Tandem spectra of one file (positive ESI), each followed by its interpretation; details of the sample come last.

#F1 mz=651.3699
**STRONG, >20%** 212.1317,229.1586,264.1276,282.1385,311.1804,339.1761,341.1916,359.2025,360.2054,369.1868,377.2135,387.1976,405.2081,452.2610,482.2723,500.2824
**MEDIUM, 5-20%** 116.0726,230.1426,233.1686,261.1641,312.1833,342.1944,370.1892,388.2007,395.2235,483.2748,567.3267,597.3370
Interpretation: Losses from the precursor: 3 H2O to 597.3370. Ion C32H51N4O10+, likely [M+H]+ of C32H50N4O10; structure open. This scan alone may not settle the call. (p = 0.74). Retention 3.9 min.
Candidates for C32H50N4O10 [M+H]+, with the chance of each: CC(C)CC(NC(=O)C(Cc1ccccc1)NCC(=O)C(O)C(O)C(O)CO)C(=O)NC(CC(C)C)C(=O)N1CCCC1C(=O)O (in silico): 0.13; none of these: 0.87

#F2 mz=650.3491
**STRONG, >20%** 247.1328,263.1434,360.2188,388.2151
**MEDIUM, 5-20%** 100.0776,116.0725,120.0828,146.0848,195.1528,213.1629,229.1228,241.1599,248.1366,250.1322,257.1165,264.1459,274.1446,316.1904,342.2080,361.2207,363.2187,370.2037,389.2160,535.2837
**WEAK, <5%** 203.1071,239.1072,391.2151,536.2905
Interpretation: Tentative composition C31H48N5O10+. This scan alone may not settle the call. (p = 0.69). Retention 3.7 min.

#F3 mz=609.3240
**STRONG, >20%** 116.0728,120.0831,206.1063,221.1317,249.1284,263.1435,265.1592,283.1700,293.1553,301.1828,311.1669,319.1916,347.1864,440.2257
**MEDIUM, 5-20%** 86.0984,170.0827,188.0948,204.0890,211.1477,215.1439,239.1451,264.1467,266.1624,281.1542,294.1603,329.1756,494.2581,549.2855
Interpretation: Low-mass fragments fit 116.0728 C5H10NO2+, 86.0984 C5H12N+. Retention 3.6 min.

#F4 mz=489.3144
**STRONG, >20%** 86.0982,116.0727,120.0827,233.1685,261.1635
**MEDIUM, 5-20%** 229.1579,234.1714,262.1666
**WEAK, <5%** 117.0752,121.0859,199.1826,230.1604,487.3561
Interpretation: Ion formula C26H41N4O5+; adduct and structure open. This scan alone may not settle the call. (p = 0.92). Retention 4.0 min.

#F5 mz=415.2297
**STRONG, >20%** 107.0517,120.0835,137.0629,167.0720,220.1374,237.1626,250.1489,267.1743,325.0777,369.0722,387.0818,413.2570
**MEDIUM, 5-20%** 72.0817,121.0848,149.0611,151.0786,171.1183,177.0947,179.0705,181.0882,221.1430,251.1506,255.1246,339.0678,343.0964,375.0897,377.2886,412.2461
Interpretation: Tentative composition C23H31N2O5+. This scan alone may not settle the call. Much of the strong signal is not assigned to this ion. Retention 3.8 min.

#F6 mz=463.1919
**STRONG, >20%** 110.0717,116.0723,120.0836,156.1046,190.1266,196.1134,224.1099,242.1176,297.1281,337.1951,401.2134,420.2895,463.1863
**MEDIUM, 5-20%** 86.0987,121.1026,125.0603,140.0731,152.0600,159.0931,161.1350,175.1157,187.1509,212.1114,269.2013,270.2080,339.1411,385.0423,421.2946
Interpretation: Low-mass fragments fit 156.1046 C8H14NO2+, 116.0723 C5H10NO2+, 86.0987 C5H12N+. Possible markers: 86.0987 (leucine or isoleucine immonium). Retention 4.3 min.

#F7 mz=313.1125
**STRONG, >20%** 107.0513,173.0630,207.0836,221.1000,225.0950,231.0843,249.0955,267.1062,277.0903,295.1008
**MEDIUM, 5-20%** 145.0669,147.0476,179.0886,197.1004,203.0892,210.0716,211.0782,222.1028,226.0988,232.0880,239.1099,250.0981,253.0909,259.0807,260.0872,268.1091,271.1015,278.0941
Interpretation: Losses from the precursor: H2O to 295.1008, 2 H2O to 277.0903, CH2O2 to 267.1062, CH2O2 + H2O to 249.0955. Ranked ion formulas (unconfirmed): C15H21O5S+ (score 0.33, explains 93%). Retention 3.8 min.

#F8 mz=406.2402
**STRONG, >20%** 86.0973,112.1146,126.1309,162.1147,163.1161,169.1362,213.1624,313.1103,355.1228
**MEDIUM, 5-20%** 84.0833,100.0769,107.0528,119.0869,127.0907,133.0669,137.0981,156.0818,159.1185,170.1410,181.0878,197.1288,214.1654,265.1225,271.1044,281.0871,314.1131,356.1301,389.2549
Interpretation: Ion C21H32N3O5+, likely [M+H]+ of C21H31N3O5; structure open. This scan alone may not settle the call. (p = 0.79). Retention 4.0 min.

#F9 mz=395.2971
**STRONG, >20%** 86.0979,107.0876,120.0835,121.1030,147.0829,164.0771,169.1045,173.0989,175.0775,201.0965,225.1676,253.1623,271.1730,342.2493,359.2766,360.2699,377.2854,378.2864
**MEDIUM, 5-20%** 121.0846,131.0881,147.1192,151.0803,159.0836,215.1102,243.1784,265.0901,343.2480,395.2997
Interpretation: Losses from the precursor: H2O to 377.2854, 2 H2O to 359.2766. Fragment formulas: 377.2854 C22H37N2O3+, 175.0775 C11H11O2+, 121.1030 C9H13+, 86.0979 C5H12N+. Ion C22H39N2O4+, likely [M+H]+ of C22H38N2O4; structure open. Retention 3.9 min.

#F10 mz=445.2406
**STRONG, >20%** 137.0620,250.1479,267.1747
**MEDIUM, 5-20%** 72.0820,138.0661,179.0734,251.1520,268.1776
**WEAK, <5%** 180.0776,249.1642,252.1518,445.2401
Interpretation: Peaks explained: 137.0620 C8H9O2+, 72.0820 C4H10N+. Tentatively JBIR-94, COc1cc(CCC(=O)NCCCCNC(=O)CCc2ccc(O)c(OC)c2)ccc1O (C24H32N2O6, [M+H]+). (p = 0.69). Retention 3.9 min.
Candidates for C24H32N2O6 [M+H]+, with the chance of each: JBIR-94, COc1cc(CCC(=O)NCCCCNC(=O)CCc2ccc(O)c(OC)c2)ccc1O: 0.69; none of these: 0.31

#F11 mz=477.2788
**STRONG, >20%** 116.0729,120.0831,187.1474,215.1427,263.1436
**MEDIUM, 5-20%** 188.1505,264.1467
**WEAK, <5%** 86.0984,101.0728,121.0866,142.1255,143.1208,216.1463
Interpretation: Tentative composition C24H37N4O6+. This scan alone may not settle the call. (p = 0.67). Retention 3.6 min.
Candidates for C24H36N4O6 [M+H]+, with the chance of each: CC(C)CC(NC(=O)C(N)C(C)O)C(=O)NC(Cc1ccccc1)C(=O)N1CCCC1C(=O)O (in silico): 0.06; CCC(C)C(NC(=O)C(N)C(C)O)C(=O)NC(Cc1ccccc1)C(=O)N1CCCC1C(=O)O (in silico): 0.05; none of these: 0.89

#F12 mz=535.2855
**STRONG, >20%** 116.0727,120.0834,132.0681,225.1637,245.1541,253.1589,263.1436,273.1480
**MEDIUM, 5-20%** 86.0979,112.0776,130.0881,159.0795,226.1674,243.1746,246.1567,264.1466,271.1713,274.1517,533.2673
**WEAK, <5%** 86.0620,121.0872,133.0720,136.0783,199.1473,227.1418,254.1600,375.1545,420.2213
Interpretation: Low-mass fragments fit 116.0727 C5H10NO2+, 86.0979 C5H12N+. Ranked ion formulas (unconfirmed): C28H43N2O6S+ (score 0.15, explains 98%). Retention 3.6 min.

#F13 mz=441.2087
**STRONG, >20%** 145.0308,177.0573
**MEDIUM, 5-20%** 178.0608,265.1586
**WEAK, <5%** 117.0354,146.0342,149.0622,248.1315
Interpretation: [M+H]+ of C24H28N2O6; a weak lead is Diferuloyl putrescine, COc1cc(C=CC(=O)NCCCCNC(=O)C=Cc2ccc(O)c(OC)c2)ccc1O or something close to it. This scan alone may not settle the call. (p = 0.52). Retention 4.2 min.
Candidates for C24H28N2O6 [M+H]+, with the chance of each: Diferuloyl putrescine, COc1cc(C=CC(=O)NCCCCNC(=O)C=Cc2ccc(O)c(OC)c2)ccc1O: 0.38; none of these: 0.62

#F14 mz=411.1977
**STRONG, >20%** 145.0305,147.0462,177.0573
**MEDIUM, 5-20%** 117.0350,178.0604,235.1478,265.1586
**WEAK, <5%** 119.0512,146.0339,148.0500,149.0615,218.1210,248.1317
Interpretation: [M+H]+ of C23H26N2O5, probably COc1cc(C=CC(=O)NCCCCNC(=O)C=Cc2ccc(O)cc2)ccc1O. This scan alone may not settle the call. (p = 0.72). Retention 4.2 min.
Candidates for C23H26N2O5 [M+H]+, with the chance of each: COc1cc(C=CC(=O)NCCCCNC(=O)C=Cc2ccc(O)cc2)ccc1O: 0.72; none of these: 0.28

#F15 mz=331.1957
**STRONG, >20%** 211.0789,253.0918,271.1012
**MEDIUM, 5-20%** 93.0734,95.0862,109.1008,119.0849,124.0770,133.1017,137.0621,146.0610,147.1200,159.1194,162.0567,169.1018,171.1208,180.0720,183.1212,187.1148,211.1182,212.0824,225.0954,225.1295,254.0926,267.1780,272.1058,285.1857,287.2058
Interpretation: Losses from the precursor: CH2O2 + H2O to 267.1780. Tentative composition C20H27O4+. This scan alone may not settle the call. Much of the strong signal is not assigned to this ion. Retention 4.3 min.

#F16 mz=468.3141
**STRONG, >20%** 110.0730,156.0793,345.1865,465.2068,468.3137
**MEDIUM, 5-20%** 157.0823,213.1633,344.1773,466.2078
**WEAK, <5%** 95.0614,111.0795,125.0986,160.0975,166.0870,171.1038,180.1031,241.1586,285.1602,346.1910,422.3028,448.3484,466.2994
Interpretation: Tentative composition C24H42N3O6+. This scan alone may not settle the call. (p = 0.78). Retention 4.1 min.

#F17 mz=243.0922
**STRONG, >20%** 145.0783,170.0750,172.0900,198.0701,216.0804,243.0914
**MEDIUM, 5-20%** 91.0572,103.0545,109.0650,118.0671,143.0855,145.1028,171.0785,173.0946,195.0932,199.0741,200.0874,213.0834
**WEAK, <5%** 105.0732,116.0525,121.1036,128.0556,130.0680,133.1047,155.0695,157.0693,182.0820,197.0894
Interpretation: Losses from the precursor: HCN to 216.0804, CH3NO to 198.0701. Main product ions: 216.0804 C11H10N3O2+, 172.0900 C10H10N3+. [M+H]+ of C12H10N4O2, probably lumichrome, Cc1cc2nc3[nH]c(=O)[nH]c(=O)c3nc2cc1C. (p = 0.87). Retention 3.7 min.
Candidates for C12H10N4O2 [M+H]+, with the chance of each: lumichrome, Cc1cc2nc3[nH]c(=O)[nH]c(=O)c3nc2cc1C: 0.87; none of these: 0.13

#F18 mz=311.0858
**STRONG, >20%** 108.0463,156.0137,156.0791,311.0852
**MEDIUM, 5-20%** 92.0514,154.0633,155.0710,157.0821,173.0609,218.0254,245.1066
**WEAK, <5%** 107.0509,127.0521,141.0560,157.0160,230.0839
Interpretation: Tentatively Sulfadimethoxine, COc1cc(NS(=O)(=O)c2ccc(N)cc2)nc(OC)n1 (C12H14N4O4S, [M+H]+). This scan alone may not settle the call. (p = 0.65). Retention 4.0 min.
Candidates for C12H14N4O4S [M+H]+, with the chance of each: Sulfadimethoxine, COc1cc(NS(=O)(=O)c2ccc(N)cc2)nc(OC)n1: 0.65; sulphamoprine, COc1cc(OC)nc(NS(=O)(=O)c2ccc(N)cc2)n1: 0.08; Sulfadoxine, COc1ncnc(NS(=O)(=O)c2ccc(N)cc2)c1OC: 0.04; none of these: 0.23

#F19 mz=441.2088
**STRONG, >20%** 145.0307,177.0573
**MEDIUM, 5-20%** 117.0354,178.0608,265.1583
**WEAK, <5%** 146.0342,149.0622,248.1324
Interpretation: [M+H]+ of C24H28N2O6, probably Diferuloyl putrescine, COc1cc(C=CC(=O)NCCCCNC(=O)C=Cc2ccc(O)c(OC)c2)ccc1O. This scan alone may not settle the call. (p = 0.70). Retention 4.3 min.
Candidates for C24H28N2O6 [M+H]+, with the chance of each: Diferuloyl putrescine, COc1cc(C=CC(=O)NCCCCNC(=O)C=Cc2ccc(O)c(OC)c2)ccc1O: 0.70; none of these: 0.30

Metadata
Species: Mus musculus
MS platform: maXis
Study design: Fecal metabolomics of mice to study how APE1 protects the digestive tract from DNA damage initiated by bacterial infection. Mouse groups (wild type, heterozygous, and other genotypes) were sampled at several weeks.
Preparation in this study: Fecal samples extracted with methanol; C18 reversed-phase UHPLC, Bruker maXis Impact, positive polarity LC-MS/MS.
Extract: methanol
Material: feces
Method: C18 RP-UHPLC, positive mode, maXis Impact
Title: SEED Mouse Fecal
Tags: mouse, fecal, SEED
